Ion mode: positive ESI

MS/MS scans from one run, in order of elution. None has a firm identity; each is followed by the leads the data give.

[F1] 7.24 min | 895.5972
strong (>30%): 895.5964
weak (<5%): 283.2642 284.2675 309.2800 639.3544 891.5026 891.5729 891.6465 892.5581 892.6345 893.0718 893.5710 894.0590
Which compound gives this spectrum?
Tentative composition C44H88NaO16+. Another ion of the same compound would help confirm this.

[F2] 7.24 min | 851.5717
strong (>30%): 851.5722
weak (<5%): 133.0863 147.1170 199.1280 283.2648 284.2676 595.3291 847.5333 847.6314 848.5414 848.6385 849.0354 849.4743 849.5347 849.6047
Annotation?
Tentative composition C42H84NaO15+. Another ion of the same compound would help confirm this.

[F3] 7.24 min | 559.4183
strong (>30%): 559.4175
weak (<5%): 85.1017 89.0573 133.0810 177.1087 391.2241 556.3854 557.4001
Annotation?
Tentative composition C29H60NaO8+. This scan alone may not settle the call.

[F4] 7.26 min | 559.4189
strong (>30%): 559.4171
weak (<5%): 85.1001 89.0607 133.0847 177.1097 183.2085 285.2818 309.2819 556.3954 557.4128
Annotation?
Tentative composition C29H60NaO8+. This scan alone may not settle the call.

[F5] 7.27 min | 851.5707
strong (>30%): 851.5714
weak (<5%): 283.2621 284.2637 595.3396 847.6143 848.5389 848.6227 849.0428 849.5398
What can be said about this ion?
Tentative composition C42H84NaO15+. Another ion of the same compound would help confirm this.

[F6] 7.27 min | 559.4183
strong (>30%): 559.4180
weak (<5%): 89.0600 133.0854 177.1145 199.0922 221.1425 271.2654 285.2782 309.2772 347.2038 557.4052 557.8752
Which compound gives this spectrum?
C29H60NaO8+; most likely C29H60O8 as [M+Na]+. No structure assigned. This scan alone may not settle the call. Confidence 0.71.
Structure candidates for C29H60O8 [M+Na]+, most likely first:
- CCCCCCCCCCCCCCCOCCOCCOCCOCCOCCOCCOCCO: 0.08
- CCCCCCCCCCCCOCCOCCOCCOCCOCCCCCOCCOCCO: 0.06
- other: 0.86
Annotated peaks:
- 285.2782: C18H37O2+
- 309.2772: C18H38NaO2+
- 347.2038: C15H32NaO7+
- 559.4180: precursor

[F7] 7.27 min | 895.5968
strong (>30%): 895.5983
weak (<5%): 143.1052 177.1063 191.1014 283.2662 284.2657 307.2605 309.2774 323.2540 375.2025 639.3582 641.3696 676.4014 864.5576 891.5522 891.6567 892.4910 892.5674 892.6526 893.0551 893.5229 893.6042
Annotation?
Tentative composition C44H88NaO16+. Another ion of the same compound would help confirm this.

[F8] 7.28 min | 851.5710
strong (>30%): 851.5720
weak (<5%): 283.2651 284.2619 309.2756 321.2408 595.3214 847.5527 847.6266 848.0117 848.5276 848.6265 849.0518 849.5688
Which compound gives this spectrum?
Tentative composition C42H84NaO15+. Another ion of the same compound would help confirm this.

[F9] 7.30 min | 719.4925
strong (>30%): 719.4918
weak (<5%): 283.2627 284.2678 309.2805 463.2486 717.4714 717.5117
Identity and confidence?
Tentative composition C36H72NaO12+. This scan alone may not settle the call.

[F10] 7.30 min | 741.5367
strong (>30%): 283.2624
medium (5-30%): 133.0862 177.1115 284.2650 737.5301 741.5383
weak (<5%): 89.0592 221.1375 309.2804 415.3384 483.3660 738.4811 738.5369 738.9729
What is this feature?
[M+H]+ of C38H76O13; a weak lead is CCCCCCCCCCCCCCCC(=O)OCCOCCOCCOCCOCCOCCOCCOCCOCCOCCOCCO or something close to it. Confidence 0.67.
Structure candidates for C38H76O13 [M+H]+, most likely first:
- CCCCCCCCCCCCCCCC(=O)OCCOCCOCCOCCOCCOCCOCCOCCOCCOCCOCCO: 0.67
- other: 0.33
Annotated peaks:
- 89.0592: C4H9O2+
- 133.0862: C6H13O3+
- 177.1115: C8H17O4+
- 283.2624: C18H35O2+
- 741.5383: precursor

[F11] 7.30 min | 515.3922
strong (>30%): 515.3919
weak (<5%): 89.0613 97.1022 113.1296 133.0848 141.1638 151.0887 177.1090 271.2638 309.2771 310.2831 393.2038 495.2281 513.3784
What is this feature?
Tentative composition C27H56NaO7+. This scan alone may not settle the call.

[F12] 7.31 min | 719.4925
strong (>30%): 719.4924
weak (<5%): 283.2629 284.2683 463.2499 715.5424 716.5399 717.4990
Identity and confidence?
[M+Na]+ of C36H72O12; a weak lead is CCCCCCCCCCCCCCCC(=O)OCCOCCOCCOCCOCCOCCOCCOCCOCCOCCO or something close to it.

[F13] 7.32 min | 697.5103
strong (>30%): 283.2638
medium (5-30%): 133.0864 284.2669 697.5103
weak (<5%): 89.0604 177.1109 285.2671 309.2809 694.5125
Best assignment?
Tentative composition C36H73O12+. Another ion of the same compound would help confirm this. Confidence 0.80.
Annotated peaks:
- 133.0864: C6H13O3+
- 177.1109: C8H17O4+
- 283.2638: C18H35O2+
- 697.5103: precursor

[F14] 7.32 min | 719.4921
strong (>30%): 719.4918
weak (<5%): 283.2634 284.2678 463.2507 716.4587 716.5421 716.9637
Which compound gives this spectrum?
Tentative composition C36H72NaO12+. This scan alone may not settle the call.

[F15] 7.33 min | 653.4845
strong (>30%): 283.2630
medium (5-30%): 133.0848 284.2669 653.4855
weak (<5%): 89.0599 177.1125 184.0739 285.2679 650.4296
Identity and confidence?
Tentative composition C34H69O11+. This scan alone may not settle the call. Confidence 0.80.
Annotated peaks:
- 89.0599: C4H9O2+
- 133.0848: C6H13O3+
- 177.1125: C8H17O4+
- 283.2630: C18H35O2+
- 653.4855: precursor

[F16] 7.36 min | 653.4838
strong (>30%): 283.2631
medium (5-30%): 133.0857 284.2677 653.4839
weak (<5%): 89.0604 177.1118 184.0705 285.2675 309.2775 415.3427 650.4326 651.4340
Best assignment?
[M+H]+ of C34H68O11; a weak lead is CCCCCCCCCCCCCCCC(=O)OCCOCCOCCOCCOCCOCCOCCOCCOCCO or something close to it. Confidence 0.64.
Structure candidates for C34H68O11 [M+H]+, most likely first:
- CCCCCCCCCCCCCCCC(=O)OCCOCCOCCOCCOCCOCCOCCOCCOCCO: 0.64
- other: 0.36
Annotated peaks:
- 89.0604: C4H9O2+
- 133.0857: C6H13O3+
- 283.2631: C18H35O2+
- 653.4839: precursor

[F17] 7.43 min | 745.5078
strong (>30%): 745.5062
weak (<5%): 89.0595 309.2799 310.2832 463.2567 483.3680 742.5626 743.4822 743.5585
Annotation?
Composition C38H74NaO12+; not identified further. This scan alone may not settle the call.

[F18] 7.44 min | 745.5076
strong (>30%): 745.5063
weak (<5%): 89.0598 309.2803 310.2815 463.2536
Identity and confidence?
Composition C38H74NaO12+; not identified further. This scan alone may not settle the call.

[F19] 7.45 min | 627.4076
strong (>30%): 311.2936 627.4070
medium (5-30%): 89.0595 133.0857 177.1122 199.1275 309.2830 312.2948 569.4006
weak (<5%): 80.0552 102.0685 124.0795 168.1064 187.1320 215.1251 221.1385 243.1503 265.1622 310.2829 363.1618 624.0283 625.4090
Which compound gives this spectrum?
[M+Na]+ of C32H60O10; a weak lead is Tween 80, CCCCCCCCC=CCCCCCCCC(=O)OCCOCC(OCCO)C1OCC(OCCO)C1OCCO or something close to it. This scan alone may not settle the call. Confidence 0.66.
Structure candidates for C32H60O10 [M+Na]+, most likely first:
- Tween 80, CCCCCCCCC=CCCCCCCCC(=O)OCCOCC(OCCO)C1OCC(OCCO)C1OCCO: 0.32
- CCCCCCCCC=CCCCCCCCC(=O)OCCOCC(OCCO)C1OC(OCCO)CC1OCCO: 0.10
- other: 0.58
Annotated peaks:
- 89.0595: C4H9O2+
- 133.0857: C6H13O3+
- 177.1122: C8H17O4+
- 187.1320: C10H19O3+
- 215.1251: C9H20NaO4+
- 221.1385: C10H21O5+
- 311.2936: C20H39O2+
- 363.1618: C14H28NaO9+
- 569.4006: C30H58NaO8+ (C2H2O2 lost)
- 627.4070: precursor

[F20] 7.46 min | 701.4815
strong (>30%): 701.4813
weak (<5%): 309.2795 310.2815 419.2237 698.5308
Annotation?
Likely CCCCCCCCC=CCCCCCCCC(=O)OCCOCCOCCOCCOCCOCCOCCOCCOCCO or a close isomer (C36H70O11, [M+Na]+). Confidence 0.74.
Structure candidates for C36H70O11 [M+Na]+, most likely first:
- CCCCCCCCC=CCCCCCCCC(=O)OCCOCCOCCOCCOCCOCCOCCOCCOCCO: 0.74
- other: 0.26
Annotated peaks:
- 309.2795: C20H37O2+
- 419.2237: C18H36NaO9+
- 701.4813: precursor

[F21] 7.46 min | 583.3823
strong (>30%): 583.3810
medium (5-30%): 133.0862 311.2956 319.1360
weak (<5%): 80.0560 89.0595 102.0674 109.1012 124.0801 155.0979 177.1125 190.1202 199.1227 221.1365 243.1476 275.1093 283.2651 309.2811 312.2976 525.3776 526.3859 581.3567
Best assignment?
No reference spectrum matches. No formula scored well. Fragments with one fitting formula: 133.0862 C6H13O3+, 109.1012 C8H13+, 89.0595 C4H9O2+. Commonly read as 133.0862 (polyethylene glycol unit), 89.0595 (polyethylene glycol unit), though other structures fit.

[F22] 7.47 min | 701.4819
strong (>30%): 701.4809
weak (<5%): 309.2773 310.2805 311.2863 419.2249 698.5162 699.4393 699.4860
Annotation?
Tentative composition C36H70NaO11+. This scan alone may not settle the call.
